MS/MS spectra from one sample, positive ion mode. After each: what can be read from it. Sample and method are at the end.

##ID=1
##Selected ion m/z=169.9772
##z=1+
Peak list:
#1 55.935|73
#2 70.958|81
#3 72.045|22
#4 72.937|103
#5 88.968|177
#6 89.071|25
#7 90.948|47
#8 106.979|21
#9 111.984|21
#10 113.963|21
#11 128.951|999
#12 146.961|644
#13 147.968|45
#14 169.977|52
Reads as inorganic or metal-containing ion. Estimated probability 0.80. Retention time: 7.1 min.

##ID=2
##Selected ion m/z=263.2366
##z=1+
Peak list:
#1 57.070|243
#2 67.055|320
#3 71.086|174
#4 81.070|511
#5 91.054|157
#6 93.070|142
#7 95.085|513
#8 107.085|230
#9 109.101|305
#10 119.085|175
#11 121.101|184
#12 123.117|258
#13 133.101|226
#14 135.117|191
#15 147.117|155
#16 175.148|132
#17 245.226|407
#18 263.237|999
Ion formula C18H31O+; adduct and structure open. Estimated probability 1.00. Retention time: 7.1 min.
Peaks:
  m/z 263.237 precursor
  m/z 245.226 C18H29+ (H2O lost)
  m/z 175.148 C13H19+ (C5H12O lost)
  m/z 147.117 C11H15+
  m/z 135.117 C10H15+
  m/z 133.101 C10H13+
  m/z 123.117 C9H15+
  m/z 121.101 C9H13+
  m/z 119.085 C9H11+
  m/z 109.101 C8H13+
  m/z 107.085 C8H11+
  m/z 95.085 C7H11+
  m/z 93.070 C7H9+
  m/z 91.054 C7H7+
  m/z 81.070 C6H9+
  m/z 71.086 C5H11+
  m/z 67.055 C5H7+
  m/z 57.070 C4H9+

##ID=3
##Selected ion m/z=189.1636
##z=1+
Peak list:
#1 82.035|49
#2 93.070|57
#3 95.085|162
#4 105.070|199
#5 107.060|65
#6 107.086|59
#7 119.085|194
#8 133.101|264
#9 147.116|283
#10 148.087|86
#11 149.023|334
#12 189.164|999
Ion formula C14H21+; adduct and structure open. Estimated probability 1.00. Retention time: 7.2 min.
Peaks:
  m/z 189.164 precursor
  m/z 147.116 C11H15+ (C3H6 lost)
  m/z 133.101 C10H13+ (C4H8 lost)
  m/z 119.085 C9H11+ (C5H10 lost)
  m/z 107.086 C8H11+ (C6H10 lost)
  m/z 105.070 C8H9+ (C6H12 lost)
  m/z 95.085 C7H11+ (C7H10 lost)
  m/z 93.070 C7H9+ (C7H12 lost)
Chance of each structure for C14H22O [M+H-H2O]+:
  C=C(C)C1CCC2(C)CCC(O)C=C2C1 4%
  CC1=CC2(C=CC(C)O2)C(C(C)C)CC1 3%
  7,7-dimethyl-6-methylidenetricyclo[6.2.1.01,5]undecan-3-ol, C=C1C2CC(O)CC23CCC(C3)C1(C)C 3%
  none of these 90%

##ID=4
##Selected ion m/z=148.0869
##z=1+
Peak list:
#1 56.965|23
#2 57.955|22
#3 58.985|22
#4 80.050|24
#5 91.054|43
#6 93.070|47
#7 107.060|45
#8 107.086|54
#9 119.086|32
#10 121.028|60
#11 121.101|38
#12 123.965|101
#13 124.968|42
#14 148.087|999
Ion formula probably C8H10N3+. Retention time: 7.2 min.

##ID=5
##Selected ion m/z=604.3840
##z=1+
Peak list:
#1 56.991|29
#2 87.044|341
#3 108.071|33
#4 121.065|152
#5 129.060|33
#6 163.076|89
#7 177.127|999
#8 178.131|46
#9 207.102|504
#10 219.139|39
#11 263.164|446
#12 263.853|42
[M+NH4]+ of C34H50O8, probably Cc1cc(CCC(=O)OCCOCCOCCOC(=O)CCc2cc(C)c(O)c(C(C)(C)C)c2)cc(C(C)(C)C)c1O. Likely class: Benzene and substituted derivatives. Estimated probability 0.85. Retention time: 7.2 min.
Peaks:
  m/z 263.164 C16H23O3+
  m/z 207.102 C12H15O3+
  m/z 177.127 C12H17O+
  m/z 163.076 C10H11O2+
  m/z 121.065 C8H9O+
  m/z 87.044 C4H7O2+
Chance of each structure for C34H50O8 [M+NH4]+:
  Cc1cc(CCC(=O)OCCOCCOCCOC(=O)CCc2cc(C)c(O)c(C(C)(C)C)c2)cc(C(C)(C)C)c1O 85%
  none of these 15%

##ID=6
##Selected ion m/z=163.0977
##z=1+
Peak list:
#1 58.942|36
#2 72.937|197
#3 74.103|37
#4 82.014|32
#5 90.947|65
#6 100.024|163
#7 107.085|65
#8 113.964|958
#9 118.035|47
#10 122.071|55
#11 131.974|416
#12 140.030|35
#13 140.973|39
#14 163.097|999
Ion formula probably C8H11N4+. This spectrum alone may not be enough to confirm it. Much of the strong signal is not assigned to this ion. Retention time: 7.3 min.

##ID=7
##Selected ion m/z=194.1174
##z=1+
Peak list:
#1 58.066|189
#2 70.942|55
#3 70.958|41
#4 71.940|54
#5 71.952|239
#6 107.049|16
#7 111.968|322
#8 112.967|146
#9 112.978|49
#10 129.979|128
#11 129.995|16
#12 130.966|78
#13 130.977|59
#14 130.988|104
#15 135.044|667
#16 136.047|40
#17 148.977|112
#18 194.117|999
C11H16NO2+; most likely C11H16NO2 as [M]+. No structure assigned. Retention time: 7.3 min.

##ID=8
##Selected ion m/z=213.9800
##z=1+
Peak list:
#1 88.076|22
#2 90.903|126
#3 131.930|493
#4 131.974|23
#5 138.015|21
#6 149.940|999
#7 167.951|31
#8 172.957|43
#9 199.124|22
Reads as inorganic or metal-containing ion. Estimated probability 0.80. Retention time: 7.4 min.

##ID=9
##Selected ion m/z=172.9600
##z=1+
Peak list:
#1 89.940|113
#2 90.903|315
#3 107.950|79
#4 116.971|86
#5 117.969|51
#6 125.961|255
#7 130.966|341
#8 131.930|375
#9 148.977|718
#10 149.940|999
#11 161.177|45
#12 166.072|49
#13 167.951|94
Reads as inorganic or metal-containing ion. Estimated probability 0.80. Retention time: 7.4 min.

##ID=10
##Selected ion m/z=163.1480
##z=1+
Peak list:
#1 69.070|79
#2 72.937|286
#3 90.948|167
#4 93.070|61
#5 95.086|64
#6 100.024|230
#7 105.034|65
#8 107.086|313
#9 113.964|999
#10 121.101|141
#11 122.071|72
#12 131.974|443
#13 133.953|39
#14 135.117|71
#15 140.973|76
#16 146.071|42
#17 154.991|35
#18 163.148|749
Ion formula C12H19+; adduct and structure open. A better scan would help confirm this. Retention time: 7.5 min.

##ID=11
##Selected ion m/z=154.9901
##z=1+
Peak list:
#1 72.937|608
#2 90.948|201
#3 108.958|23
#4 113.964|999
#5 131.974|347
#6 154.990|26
Reads as inorganic or metal-containing ion. Estimated probability 0.80. Retention time: 7.5 min.

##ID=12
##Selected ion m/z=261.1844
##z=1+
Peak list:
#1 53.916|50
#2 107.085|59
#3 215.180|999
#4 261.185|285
C17H25O2+; most likely C17H24O2 as [M+H]+. No structure assigned. Estimated probability 0.76. Retention time: 7.5 min.
Peaks:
  m/z 261.185 precursor
  m/z 215.180 C16H23+ (CH2O2 lost)
  m/z 107.085 C8H11+
Chance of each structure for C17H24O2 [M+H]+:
  CC1(C)CC2(CC3CC2C2C4CCC(C4)C32)C(=O)O1 8%
  CC12CCCC3(C)C(CC1)CC1=C(C(=O)O)CCC123 3%
  none of these 89%

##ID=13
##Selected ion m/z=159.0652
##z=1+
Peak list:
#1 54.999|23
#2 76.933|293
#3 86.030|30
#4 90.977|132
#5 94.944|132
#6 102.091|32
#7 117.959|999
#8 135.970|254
Reads as inorganic or metal-containing ion. Estimated probability 0.80. Retention time: 7.6 min.

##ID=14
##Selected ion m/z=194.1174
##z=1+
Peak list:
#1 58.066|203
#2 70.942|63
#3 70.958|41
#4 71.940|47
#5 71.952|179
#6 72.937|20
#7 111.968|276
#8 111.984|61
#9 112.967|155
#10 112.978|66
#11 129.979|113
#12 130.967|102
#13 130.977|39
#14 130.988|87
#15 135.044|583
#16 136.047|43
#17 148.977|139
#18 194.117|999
C11H16NO2+; most likely C11H16NO2 as [M]+. No structure assigned. Retention time: 7.6 min.

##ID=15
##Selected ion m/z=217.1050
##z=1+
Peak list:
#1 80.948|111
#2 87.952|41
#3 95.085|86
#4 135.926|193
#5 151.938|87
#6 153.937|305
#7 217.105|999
Reads as inorganic or metal-containing ion. Estimated probability 0.80. Retention time: 7.6 min.

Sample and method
Organism: Rattus
Mass spectrometer: Q Exactive
Preparation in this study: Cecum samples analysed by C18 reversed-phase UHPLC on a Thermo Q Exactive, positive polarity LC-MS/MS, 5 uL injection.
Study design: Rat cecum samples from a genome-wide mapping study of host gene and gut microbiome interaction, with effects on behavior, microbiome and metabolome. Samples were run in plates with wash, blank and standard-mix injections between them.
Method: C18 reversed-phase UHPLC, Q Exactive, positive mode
Material: cecum
Title: SEED - Rat Cecum
Accession: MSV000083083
